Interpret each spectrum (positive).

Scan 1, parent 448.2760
327.2016/110 [C14H31O8+] 239.1493/68 [C10H23O6+] 219.1228/68 [C10H19O5+] 177.1123/92 [C8H17O4+] 175.0965/180 [C8H15O4+] 133.0860/378 131.0704/185 [C6H11O3+] 113.0598/80 [C6H9O2+] 89.0597/607 [C4H9O2+] 87.0441/999 [C4H7O2+]
Call: Ion formula probably C18H42NO11+. Class: Organooxygen compounds. tR 140 s.

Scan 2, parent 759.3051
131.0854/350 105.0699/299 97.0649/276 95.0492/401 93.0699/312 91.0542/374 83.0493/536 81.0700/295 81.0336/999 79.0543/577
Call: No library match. Ranked ion formulas (unconfirmed): C35H51O18+, score 0.86. The first would be C35H50O18 as [M+H]+. Assuming C35H51O18+: main product ions: 131.0854 C10H11+, 105.0699 C8H9+, 97.0649 C6H9O+, 95.0492 C6H7O+, 93.0699 C7H9+, 91.0542 C7H7+, 83.0493 C5H7O+, 81.0700 C6H9+, 81.0336 C5H5O+, 79.0543 C6H7+. tR 174 s.

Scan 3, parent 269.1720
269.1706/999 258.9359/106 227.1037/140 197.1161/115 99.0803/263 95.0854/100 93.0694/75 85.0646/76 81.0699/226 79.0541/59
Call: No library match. No confident formula. By mass alone: 99.0803 C6H11O+, 85.0646 C5H9O+. tR 181 s.

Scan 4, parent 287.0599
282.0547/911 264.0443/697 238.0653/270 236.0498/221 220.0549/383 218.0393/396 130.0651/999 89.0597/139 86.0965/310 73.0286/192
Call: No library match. No confident formula. By mass alone: 130.0651 C9H8N+, 89.0597 C4H9O2+, 86.0965 C5H12N+, 73.0286 C3H5O2+. Possible markers: 130.0651 (indole methylene), 86.0965 (leucine or isoleucine immonium). tR 186 s.

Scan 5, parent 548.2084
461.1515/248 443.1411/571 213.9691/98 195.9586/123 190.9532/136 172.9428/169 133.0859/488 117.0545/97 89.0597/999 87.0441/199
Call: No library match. No confident formula. By mass alone: 117.0545 C5H9O3+, 89.0597 C4H9O2+, 87.0441 C4H7O2+. Possible markers: 89.0597 (polyethylene glycol unit). tR 191 s.

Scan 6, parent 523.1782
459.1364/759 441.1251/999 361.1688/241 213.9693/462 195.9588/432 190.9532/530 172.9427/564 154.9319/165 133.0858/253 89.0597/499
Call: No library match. No confident formula. By mass alone: 89.0597 C4H9O2+. Possible markers: 89.0597 (polyethylene glycol unit). tR 196 s.

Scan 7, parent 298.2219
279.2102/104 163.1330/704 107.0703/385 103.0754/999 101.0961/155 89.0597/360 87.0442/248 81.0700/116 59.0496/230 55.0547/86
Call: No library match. No confident formula. By mass alone: 163.1330 C8H19O3+, 107.0703 C4H11O3+, 101.0961 C6H13O+, 89.0597 C4H9O2+, 87.0442 C4H7O2+, 81.0700 C6H9+, 59.0496 C3H7O+, 55.0547 C4H7+. Possible markers: 89.0597 (polyethylene glycol unit). tR 211 s.

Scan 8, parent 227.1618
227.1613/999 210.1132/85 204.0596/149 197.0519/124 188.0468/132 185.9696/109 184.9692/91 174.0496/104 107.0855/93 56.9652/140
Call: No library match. No confident formula. tR 212 s.

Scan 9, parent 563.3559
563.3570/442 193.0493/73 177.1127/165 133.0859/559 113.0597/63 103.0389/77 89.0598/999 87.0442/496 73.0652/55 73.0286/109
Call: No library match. Ranked ion formulas (unconfirmed): C32H51O8+, score 0.31. By mass alone: 113.0597 C6H9O2+, 103.0389 C4H7O3+, 89.0598 C4H9O2+, 87.0442 C4H7O2+, 73.0652 C4H9O+, 73.0286 C3H5O2+. Possible markers: 89.0598 (polyethylene glycol unit). tR 218 s.

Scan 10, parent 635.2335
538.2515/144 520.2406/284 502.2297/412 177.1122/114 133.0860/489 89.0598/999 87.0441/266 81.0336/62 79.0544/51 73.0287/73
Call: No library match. No confident formula. By mass alone: 89.0598 C4H9O2+, 87.0441 C4H7O2+, 81.0336 C5H5O+, 79.0544 C6H7+, 73.0287 C3H5O2+. Possible markers: 89.0598 (polyethylene glycol unit). tR 226 s.

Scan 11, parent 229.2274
229.2275/792 [C13H29N2O+ precursor] 212.2010/371 [C13H26NO+ (NH3 lost)] 195.1380/355 177.1274/138 137.0961/131 127.1118/110 [C8H15O+] 121.1012/110 103.1230/101 [C5H15N2+] 86.0965/999 [C5H12N+] 57.0703/115 [C4H9+]
Call: Tentatively N-(5-aminopentyl)octanamide, CCCCCCCC(=O)NCCCCCN or a related isomer (C13H28N2O, [M+H]+). The candidate was generated in silico. tR 229 s.
Chance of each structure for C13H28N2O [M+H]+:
68% N-(5-aminopentyl)octanamide, CCCCCCCC(=O)NCCCCCN (in silico)
32% none of these

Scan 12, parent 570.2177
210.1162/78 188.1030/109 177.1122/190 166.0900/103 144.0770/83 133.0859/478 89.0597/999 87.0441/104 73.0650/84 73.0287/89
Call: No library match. No confident formula. By mass alone: 89.0597 C4H9O2+, 87.0441 C4H7O2+, 73.0650 C4H9O+, 73.0287 C3H5O2+. Possible markers: 89.0597 (polyethylene glycol unit). tR 242 s.

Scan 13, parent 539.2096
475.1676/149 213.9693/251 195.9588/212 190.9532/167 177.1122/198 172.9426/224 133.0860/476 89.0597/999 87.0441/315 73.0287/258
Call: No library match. No confident formula. By mass alone: 89.0597 C4H9O2+, 87.0441 C4H7O2+, 73.0287 C3H5O2+. Possible markers: 89.0597 (polyethylene glycol unit). tR 253 s.

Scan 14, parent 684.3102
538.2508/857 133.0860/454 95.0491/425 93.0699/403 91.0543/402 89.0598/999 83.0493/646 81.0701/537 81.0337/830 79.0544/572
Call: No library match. No confident formula. Neutral losses: C6H10O4 to 538.2508. By mass alone: 95.0491 C6H7O+, 93.0699 C7H9+, 91.0543 C7H7+, 89.0598 C4H9O2+, 83.0493 C5H7O+, 81.0701 C6H9+, 81.0337 C5H5O+, 79.0544 C6H7+. Possible markers: 91.0543 (benzyl or tropylium), 89.0598 (polyethylene glycol unit). tR 261 s.

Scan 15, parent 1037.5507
502.2299/420 [C38H30O+•] 131.0856/341 [C10H11+] 105.0699/342 [C8H9+] 95.0491/376 [C6H7O+] 93.0700/288 [C7H9+] 91.0542/310 [C7H7+] 83.0493/438 [C5H7O+] 81.0701/335 [C6H9+] 81.0337/999 [C5H5O+] 79.0544/515 [C6H7+]
Call: Ion formula probably C50H85O22+. tR 264 s.

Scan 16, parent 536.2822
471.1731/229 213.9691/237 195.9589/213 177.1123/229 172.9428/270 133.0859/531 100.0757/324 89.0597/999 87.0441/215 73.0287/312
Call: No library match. No confident formula. By mass alone: 100.0757 C5H10NO+, 89.0597 C4H9O2+, 87.0441 C4H7O2+, 73.0287 C3H5O2+. Possible markers: 89.0597 (polyethylene glycol unit). tR 271 s.

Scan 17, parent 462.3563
462.3559/797 [C28H48NO4+ precursor] 417.1622/882 399.1511/999 133.1010/330 119.0854/388 [C9H11+] 112.0757/370 [C6H10NO+] 109.1010/320 [C8H13+] 95.0854/353 [C7H11+] 81.0699/326 [C6H9+] 74.0602/973 [C3H8NO+]
Call: Ion formula probably C28H48NO4+. tR 276 s.

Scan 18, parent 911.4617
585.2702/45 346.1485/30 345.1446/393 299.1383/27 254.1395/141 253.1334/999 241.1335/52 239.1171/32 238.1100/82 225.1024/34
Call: Ion formula probably C44H72NaO18+. Another ion of the same compound would help confirm this. Much of the strong signal is not assigned to this ion. tR 339 s.

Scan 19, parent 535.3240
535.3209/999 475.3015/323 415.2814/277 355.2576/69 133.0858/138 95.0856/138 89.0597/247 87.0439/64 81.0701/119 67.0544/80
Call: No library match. Ranked ion formulas (unconfirmed): C28H48NaO8+, score 0.18. By mass alone: 95.0856 C7H11+, 89.0597 C4H9O2+, 87.0439 C4H7O2+, 81.0701 C6H9+, 67.0544 C5H7+. Possible markers: 89.0597 (polyethylene glycol unit). tR 451 s.

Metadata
Organism or sample type: Homo sapiens
Acquired on: Q Exactive
Study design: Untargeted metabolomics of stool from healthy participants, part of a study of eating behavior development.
This injection: method: C18 RP-UHPLC, Q Exactive, positive mode; material: stool; clinical group: healthy; extract: ethanol-water (9:1)
Title: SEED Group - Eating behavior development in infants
Tags: Metabolomics
